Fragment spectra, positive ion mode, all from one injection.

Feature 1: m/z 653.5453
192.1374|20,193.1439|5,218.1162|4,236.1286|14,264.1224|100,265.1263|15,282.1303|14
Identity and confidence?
Ion formula probably C38H73N2O6+. Another ion of the same compound would help confirm this. (p = 0.62). RT = 10.5 min.
Peak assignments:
- 192.1374: C12H18NO+
- 193.1439: C9H21O4+
- 236.1286: C13H18NO3+
- 264.1224: C14H18NO4+

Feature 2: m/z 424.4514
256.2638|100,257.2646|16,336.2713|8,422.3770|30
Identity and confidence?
Likely formula C28H57NO ([M+H]+, ion C28H58NO+). (p = 0.88). RT = 10.6 min.
Ranked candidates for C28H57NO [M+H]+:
- N-dodecylhexadecanamide, CCCCCCCCCCCCCCCC(=O)NCCCCCCCCCCCC, p=21%
- other, p=79%
Peak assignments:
- 256.2638: C16H34NO+

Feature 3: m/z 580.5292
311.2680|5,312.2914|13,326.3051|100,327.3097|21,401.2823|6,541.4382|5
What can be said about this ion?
Ion formula probably C36H70NO4+. (p = 0.84). RT = 11.0 min.
Peak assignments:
- 326.3051: C20H40NO2+

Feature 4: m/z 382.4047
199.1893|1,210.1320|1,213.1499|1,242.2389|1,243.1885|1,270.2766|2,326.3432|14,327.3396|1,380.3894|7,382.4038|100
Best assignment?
Ion formula probably C25H52NO+. This scan alone may not settle the call. RT = 10.4 min

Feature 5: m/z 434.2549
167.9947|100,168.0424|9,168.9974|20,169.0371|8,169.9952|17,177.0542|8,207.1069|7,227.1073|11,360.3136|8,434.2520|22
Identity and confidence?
Ion formula probably C24H36NO6+. This scan alone may not settle the call. Much of the strong signal is not assigned to this ion. RT = 10.1 min

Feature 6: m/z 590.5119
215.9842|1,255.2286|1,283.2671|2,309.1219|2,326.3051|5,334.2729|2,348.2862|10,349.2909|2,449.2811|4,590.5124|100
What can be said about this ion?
Likely formula C35H69NO4 ([M+Na]+, ion C35H69NNaO4+). Another ion of the same compound would help confirm this. (p = 0.87). RT = 11.2 min.
Peak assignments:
- 326.3051: C20H40NO2+
- 334.2729: C19H37NNaO2+
- 348.2862: C20H39NNaO2+
- 590.5124: precursor

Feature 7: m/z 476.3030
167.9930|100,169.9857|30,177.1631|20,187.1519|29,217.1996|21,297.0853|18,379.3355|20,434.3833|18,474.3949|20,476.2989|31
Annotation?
Candidate ion formulas, none certain: C24H46NO6S+, score 0.10. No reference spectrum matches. RT = 10.8 min

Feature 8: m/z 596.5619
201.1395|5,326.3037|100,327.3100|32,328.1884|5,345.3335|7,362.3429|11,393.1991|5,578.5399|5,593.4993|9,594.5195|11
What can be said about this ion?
Ion formula probably C37H74NO4+. (p = 0.89). RT = 11.9 min.
Peak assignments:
- 326.3037: C20H40NO2+

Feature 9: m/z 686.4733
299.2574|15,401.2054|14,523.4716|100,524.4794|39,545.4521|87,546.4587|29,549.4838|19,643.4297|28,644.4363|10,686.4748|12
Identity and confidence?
Likely formula C35H70NO8P ([M+Na]+, ion C35H70NNaO8P+). Likely class: Glycerophospholipids. (p = 0.87). RT = 12.1 min.
Peak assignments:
- 299.2574: C18H35O3+
- 401.2054: C18H35NaO6P+
- 545.4521: C33H62NaO4+
- 549.4838: C33H66NaO4+
- 643.4297: C33H65NaO8P+
- 686.4748: precursor

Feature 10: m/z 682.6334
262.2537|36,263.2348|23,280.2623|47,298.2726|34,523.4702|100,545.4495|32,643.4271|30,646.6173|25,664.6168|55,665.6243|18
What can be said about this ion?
Likely formula C42H83NO5 ([M+H]+, ion C42H84NO5+). Likely class: Sphingolipids. (p = 0.98). RT = 10.5 min.
Peak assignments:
- 262.2537: C18H32N+
- 280.2623: C18H34NO+
- 298.2726: C18H36NO2+
- 523.4702: C33H63O4+

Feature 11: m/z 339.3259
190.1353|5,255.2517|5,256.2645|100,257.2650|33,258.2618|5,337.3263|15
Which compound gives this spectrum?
Ion formula probably C22H43O2+. This scan alone may not settle the call. Much of the strong signal is not assigned to this ion. RT = 10.2 min

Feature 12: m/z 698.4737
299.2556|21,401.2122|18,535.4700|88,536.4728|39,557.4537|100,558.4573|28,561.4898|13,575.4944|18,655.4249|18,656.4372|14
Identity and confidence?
Probably PE 31:1, C36H70NO8P, as [M+Na]+. This scan alone may not settle the call. (p = 0.82). RT = 12.1 min.
Peak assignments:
- 557.4537: C34H62NaO4+

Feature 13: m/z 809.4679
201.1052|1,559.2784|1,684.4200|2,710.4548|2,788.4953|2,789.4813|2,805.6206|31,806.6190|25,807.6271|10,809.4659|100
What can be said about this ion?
Ion formula probably C41H70NaO14+. This scan alone may not settle the call. RT = 11.8 min

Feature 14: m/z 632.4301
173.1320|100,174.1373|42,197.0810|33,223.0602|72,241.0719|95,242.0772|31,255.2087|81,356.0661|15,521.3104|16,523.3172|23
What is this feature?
Ion formula probably C40H58NO5+. This scan alone may not settle the call. RT = 10.1 min

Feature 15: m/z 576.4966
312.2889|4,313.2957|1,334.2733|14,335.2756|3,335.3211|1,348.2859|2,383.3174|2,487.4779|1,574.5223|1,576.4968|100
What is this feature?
Candidate ion formulas, none certain: C36H66NO4+, score 0.27. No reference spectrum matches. RT = 10.9 min

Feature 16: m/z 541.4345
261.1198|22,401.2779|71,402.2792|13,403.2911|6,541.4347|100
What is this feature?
Ion formula probably C30H63NaO4P+. This scan alone may not settle the call. (p = 0.69). RT = 11.1 min.
Peak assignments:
- 401.2779: C20H43NaO4P+

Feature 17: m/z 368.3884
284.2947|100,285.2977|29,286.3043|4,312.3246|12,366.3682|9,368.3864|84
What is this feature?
Likely formula C24H49NO ([M+H]+, ion C24H50NO+). Likely class: Fatty Acyls. This scan alone may not settle the call. (p = 0.91). RT = 10.3 min.
Peak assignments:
- 284.2947: C18H38NO+
- 312.3246: C20H42NO+
- 368.3864: precursor

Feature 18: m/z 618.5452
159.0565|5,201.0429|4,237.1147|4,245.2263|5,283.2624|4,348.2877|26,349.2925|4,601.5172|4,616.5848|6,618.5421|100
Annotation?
Ion formula C37H73NNaO4+; adduct and structure open. Another ion of the same compound would help confirm this. RT = 11.9 min

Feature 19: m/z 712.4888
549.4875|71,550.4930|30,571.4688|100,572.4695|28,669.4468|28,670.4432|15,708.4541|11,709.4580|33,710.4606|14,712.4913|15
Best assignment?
Likely formula C39H70NO8P ([M+H]+, ion C39H71NO8P+). Likely class: Glycerophospholipids. (p = 0.75). RT = 12.1 min.
Peak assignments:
- 549.4875: C35H65O4+
- 571.4688: C37H63O4+
- 669.4468: C37H66O8P+
- 670.4432: C36H65NO8P+
- 712.4913: precursor

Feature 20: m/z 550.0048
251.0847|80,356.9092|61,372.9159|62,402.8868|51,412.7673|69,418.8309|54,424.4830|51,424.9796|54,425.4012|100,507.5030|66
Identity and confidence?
Reads as inorganic or metal-containing ion. (p = 0.65). RT = 12.8 min

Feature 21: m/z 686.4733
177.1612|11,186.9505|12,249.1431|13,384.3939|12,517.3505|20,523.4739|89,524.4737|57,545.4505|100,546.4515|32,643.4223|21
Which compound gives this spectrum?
Ion formula probably C35H70NNaO8P+. Likely class: Glycerophospholipids. (p = 0.64). RT = 11.7 min.
Peak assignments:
- 523.4739: C33H63O4+

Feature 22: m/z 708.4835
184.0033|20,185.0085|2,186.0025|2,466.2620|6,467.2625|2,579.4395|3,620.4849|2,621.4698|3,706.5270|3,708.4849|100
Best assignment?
Losses from the precursor: C5H7NO3 to 579.4395. Candidate ion formulas, none certain: C36H71NO10P+, score 0.12. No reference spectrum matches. RT = 10.8 min

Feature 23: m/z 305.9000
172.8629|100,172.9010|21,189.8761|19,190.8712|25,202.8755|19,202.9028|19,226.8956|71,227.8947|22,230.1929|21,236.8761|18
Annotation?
Reads as inorganic or metal-containing ion. (p = 0.65). RT = 12.3 min

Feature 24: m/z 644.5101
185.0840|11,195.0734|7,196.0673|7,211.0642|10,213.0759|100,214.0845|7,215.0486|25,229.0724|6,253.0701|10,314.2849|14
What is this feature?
A weak lead: HexCer 30:1;O2, C36H69NO8, [M+H]+. This scan alone may not settle the call. (p = 0.66). RT = 10.3 min.
Peak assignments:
- 185.0840: C12H11NO+•
- 213.0759: C10H13O5+
- 253.0701: C12H13O6+
- 314.2849: C22H36N+

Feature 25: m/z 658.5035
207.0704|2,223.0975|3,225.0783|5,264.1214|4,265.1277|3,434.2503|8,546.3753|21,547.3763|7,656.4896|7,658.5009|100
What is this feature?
Ion formula probably C38H69NNaO6+. Another ion of the same compound would help confirm this. (p = 0.64). RT = 10.5 min.
Peak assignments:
- 264.1214: C12H19NNaO4+
- 434.2503: C22H37NNaO6+
- 546.3753: C30H53NNaO6+
- 658.5009: precursor

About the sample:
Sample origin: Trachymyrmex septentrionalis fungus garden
Mass spectrometer: maXis
Sample: extract: dichloromethane/methanol; material: fungus garden; method: C18 reversed phase, ESI, maXis Q-TOF
Data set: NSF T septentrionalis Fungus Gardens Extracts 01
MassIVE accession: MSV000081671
